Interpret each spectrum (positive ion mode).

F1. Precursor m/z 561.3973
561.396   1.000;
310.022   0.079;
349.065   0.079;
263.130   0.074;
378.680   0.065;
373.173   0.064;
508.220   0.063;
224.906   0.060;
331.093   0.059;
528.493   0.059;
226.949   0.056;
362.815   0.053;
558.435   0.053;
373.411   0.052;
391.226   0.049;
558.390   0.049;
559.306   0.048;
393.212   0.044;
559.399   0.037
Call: Ion formula probably C28H58NaO9+. Retention time: 6.5 min.

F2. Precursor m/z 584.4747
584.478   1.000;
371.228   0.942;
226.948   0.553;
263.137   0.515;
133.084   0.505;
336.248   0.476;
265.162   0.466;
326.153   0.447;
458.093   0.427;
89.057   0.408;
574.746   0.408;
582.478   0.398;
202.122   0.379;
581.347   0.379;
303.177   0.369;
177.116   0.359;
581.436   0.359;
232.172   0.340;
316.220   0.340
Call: Ion formula probably C30H66NO9+. This spectrum alone may not be enough to confirm it. Retention time: 7.8 min.

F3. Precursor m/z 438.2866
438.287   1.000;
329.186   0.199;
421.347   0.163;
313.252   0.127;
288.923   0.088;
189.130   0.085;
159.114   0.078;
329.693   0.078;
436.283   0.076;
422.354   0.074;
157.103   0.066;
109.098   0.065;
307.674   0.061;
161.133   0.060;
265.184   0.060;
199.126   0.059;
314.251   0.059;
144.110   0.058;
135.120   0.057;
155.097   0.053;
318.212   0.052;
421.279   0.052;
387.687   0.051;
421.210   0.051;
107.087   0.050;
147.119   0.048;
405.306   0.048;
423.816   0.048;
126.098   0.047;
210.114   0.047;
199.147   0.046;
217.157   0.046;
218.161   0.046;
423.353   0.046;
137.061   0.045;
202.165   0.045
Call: Ion formula probably C24H40NO6+. Another ion of the same compound would help confirm this. Retention time: 7.5 min.

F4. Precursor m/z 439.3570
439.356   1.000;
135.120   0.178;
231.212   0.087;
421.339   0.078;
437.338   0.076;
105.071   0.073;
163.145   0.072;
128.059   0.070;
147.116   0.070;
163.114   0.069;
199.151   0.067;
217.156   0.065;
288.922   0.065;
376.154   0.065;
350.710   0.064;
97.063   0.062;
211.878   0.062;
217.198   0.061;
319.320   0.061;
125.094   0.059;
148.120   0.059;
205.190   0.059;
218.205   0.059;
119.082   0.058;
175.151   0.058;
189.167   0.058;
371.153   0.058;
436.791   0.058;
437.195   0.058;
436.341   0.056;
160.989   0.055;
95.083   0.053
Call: Ion formula probably C30H47O2+. Retention time: 8.7 min.

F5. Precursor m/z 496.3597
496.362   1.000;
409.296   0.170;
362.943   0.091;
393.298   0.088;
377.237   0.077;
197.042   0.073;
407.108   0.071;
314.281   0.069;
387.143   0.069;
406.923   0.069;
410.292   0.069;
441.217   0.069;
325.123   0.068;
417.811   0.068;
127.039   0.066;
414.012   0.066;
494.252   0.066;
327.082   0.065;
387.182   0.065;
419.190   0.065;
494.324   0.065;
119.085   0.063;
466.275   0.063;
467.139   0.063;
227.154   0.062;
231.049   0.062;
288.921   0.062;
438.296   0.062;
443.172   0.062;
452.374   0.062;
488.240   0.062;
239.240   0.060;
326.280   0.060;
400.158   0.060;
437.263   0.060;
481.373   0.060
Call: Ion formula probably C26H51NNaO6+. Another ion of the same compound would help confirm this. Retention time: 6.1 min.

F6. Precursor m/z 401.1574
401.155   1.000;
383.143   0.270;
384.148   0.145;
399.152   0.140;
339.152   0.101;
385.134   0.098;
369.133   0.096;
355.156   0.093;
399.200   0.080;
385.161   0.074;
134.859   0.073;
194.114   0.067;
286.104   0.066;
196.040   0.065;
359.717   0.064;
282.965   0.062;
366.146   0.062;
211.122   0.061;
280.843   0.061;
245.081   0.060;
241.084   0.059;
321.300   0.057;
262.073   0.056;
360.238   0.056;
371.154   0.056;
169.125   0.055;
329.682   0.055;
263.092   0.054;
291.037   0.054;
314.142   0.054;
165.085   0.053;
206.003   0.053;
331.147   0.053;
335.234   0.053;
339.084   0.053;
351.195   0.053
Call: Ion formula probably C20H26NaO7+. Retention time: 2.9 min.

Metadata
Organism: Cyanobacteria
Mass spectrometer: maXis
Preparation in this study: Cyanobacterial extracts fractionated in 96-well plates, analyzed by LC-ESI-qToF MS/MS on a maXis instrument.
Sample: method: LC-ESI-qToF MS/MS, maXis
Title: Cyanobacteria
Accession: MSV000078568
